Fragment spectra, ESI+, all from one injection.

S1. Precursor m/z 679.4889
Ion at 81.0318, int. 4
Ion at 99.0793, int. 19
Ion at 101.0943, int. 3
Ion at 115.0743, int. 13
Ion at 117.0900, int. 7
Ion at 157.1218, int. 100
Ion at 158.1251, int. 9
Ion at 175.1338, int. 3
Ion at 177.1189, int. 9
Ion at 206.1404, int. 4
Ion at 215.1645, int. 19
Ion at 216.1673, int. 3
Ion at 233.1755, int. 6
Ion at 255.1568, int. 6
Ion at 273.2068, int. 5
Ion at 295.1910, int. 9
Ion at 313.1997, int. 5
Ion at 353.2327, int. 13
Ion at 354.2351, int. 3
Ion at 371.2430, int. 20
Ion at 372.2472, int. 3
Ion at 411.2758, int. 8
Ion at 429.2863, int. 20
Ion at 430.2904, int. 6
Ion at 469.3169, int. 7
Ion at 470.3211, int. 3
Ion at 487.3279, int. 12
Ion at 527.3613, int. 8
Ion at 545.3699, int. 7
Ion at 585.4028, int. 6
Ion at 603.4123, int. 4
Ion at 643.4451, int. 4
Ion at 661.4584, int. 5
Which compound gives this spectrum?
Candidate ion formulas, none certain: C38H67N2O8+ 0.12. It comes off at 9.8 min.

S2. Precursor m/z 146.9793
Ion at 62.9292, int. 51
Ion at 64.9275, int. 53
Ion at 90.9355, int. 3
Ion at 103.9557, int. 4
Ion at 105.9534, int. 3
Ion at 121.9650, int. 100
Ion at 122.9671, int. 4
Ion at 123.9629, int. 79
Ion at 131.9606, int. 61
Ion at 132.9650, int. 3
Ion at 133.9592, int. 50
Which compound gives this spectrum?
Likely inorganic or metal-containing ion. (p = 0.80). It comes off at 10.0 min.

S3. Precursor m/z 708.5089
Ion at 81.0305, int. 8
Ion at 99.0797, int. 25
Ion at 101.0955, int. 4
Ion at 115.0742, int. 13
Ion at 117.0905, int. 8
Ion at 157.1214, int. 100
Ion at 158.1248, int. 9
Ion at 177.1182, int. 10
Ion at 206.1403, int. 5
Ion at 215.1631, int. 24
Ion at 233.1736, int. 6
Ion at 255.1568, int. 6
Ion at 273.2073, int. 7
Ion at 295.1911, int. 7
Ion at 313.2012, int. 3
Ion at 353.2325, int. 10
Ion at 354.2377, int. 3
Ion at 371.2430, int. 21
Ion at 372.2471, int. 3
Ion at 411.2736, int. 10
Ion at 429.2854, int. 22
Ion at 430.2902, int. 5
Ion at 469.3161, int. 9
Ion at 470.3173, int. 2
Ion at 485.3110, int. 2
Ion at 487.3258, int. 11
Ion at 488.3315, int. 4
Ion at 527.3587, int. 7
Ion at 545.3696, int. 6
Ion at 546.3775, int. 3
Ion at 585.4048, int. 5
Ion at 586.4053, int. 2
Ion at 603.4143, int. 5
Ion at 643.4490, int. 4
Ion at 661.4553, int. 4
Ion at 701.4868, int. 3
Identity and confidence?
Candidate ion formulas, none certain: C40H70NO9+ 0.13. It comes off at 10.1 min.

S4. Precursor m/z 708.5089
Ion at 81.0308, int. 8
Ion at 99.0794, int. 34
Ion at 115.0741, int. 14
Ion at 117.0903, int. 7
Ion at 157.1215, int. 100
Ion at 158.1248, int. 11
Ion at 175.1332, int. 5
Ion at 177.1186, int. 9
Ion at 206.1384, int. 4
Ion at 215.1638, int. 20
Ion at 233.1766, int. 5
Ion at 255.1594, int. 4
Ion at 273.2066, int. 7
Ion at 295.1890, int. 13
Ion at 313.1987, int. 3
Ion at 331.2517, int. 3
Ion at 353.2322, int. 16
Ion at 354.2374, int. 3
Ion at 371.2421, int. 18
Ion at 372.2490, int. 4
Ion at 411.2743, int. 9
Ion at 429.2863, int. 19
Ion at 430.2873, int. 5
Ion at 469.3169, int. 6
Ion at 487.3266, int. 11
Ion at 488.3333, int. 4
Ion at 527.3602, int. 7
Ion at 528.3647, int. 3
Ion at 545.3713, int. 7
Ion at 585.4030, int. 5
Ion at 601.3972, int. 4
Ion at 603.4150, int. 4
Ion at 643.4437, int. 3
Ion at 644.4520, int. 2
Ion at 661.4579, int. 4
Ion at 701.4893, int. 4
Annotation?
Candidate ion formulas, none certain: C40H70NO9+ 0.09. It comes off at 10.1 min.

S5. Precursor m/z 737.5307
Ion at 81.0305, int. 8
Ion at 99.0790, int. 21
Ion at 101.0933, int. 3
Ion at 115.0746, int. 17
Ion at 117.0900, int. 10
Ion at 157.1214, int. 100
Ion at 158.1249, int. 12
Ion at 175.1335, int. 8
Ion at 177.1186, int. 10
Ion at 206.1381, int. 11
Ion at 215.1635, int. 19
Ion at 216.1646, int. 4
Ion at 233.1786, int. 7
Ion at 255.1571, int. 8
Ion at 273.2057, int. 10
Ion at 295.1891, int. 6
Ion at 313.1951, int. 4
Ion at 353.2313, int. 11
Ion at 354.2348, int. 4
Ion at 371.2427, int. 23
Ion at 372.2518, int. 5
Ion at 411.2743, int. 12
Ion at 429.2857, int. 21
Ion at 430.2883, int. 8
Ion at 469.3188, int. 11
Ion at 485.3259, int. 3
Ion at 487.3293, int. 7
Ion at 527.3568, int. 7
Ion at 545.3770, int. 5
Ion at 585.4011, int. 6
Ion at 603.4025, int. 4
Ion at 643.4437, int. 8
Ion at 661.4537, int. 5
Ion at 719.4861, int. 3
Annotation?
Candidate ion formulas, none certain: C41H73N2O9+ 0.09. It comes off at 10.2 min.

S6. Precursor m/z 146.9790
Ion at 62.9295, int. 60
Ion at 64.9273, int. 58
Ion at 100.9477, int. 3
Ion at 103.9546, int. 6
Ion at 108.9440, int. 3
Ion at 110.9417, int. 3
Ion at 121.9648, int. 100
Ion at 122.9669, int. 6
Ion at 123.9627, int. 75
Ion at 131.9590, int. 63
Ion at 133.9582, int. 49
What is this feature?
Likely inorganic or metal-containing ion. (p = 0.80). It comes off at 10.5 min.

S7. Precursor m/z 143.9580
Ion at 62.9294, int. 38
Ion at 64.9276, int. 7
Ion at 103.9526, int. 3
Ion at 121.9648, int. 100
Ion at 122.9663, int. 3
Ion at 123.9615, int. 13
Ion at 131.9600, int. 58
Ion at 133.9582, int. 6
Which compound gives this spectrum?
Likely inorganic or metal-containing ion. (p = 0.80). It comes off at 10.7 min.

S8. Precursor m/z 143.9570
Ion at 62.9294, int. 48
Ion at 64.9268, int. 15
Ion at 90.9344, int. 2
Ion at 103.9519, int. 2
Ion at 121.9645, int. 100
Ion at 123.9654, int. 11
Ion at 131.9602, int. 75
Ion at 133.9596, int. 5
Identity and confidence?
Likely inorganic or metal-containing ion. (p = 0.80). It comes off at 10.8 min.

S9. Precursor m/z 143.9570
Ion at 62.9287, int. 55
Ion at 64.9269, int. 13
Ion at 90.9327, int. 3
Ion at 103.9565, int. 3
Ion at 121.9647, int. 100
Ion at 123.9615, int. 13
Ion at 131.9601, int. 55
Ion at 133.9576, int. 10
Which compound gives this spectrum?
Likely inorganic or metal-containing ion. (p = 0.80). It comes off at 11.0 min.

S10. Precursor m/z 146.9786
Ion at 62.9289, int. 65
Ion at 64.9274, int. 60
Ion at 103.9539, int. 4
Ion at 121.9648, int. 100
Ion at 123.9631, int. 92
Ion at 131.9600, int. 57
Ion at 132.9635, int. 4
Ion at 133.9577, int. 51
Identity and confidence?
Likely inorganic or metal-containing ion. (p = 0.80). It comes off at 11.0 min.

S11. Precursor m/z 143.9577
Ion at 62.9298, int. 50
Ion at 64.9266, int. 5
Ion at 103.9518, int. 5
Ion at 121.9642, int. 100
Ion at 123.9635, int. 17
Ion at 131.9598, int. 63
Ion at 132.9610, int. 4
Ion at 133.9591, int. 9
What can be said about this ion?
Likely inorganic or metal-containing ion. (p = 0.80). It comes off at 11.1 min.

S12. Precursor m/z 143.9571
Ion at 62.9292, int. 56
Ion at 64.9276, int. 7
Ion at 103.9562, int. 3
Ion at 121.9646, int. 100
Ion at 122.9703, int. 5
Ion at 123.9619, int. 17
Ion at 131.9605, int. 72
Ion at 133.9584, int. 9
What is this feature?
Likely inorganic or metal-containing ion. (p = 0.80). It comes off at 11.2 min.

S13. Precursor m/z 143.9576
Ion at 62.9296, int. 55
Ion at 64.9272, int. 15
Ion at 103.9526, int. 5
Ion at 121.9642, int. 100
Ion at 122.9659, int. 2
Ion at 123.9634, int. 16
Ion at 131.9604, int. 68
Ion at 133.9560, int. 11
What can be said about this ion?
Likely inorganic or metal-containing ion. (p = 0.80). It comes off at 11.2 min.

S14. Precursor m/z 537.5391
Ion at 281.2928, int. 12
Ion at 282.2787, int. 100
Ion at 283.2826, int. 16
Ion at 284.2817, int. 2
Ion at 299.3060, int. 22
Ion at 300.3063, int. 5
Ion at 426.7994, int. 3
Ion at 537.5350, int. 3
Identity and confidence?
[M+H]+ of C34H68N2O2; a weak lead is N-[2-(hexadecanoylamino)ethyl]hexadecanamide, CCCCCCCCCCCCCCCC(=O)NCCNC(=O)CCCCCCCCCCCCCCC or something close to it. (p = 0.68). It comes off at 11.4 min.
Peak assignments: 281.2928 C18H37N2+; 282.2787 C18H36NO+; 299.3060 C18H39N2O+; 537.5350 C34H69N2O2+ (precursor)
Structure candidates for C34H68N2O2 [M+H]+, most likely first: N-[2-(hexadecanoylamino)ethyl]hexadecanamide, CCCCCCCCCCCCCCCC(=O)NCCNC(=O)CCCCCCCCCCCCCCC 0.68; something else 0.32

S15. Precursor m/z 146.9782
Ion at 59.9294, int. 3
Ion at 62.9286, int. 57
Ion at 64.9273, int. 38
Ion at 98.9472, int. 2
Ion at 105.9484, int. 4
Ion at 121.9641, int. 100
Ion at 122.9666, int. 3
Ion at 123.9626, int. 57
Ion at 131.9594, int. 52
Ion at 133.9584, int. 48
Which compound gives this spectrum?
Likely inorganic or metal-containing ion. (p = 0.80). It comes off at 11.6 min.

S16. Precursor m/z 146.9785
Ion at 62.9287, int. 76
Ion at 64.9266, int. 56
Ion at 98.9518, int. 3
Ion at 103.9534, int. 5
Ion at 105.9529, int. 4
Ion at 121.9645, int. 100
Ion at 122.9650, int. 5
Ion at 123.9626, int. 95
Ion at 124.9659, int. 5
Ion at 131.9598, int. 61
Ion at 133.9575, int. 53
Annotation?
Likely inorganic or metal-containing ion. (p = 0.80). It comes off at 11.6 min.

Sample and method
Source: Mus musculus
Instrument: impact
Preparation in this study: C18 reversed-phase UHPLC, Bruker Maxis Impact QTOF, positive polarity data-dependent MS/MS; 5 µL injection; samples in 96-well plates.
Method: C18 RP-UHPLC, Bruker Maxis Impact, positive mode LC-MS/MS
Keywords: GNPS, Metabolomics, mus musculus
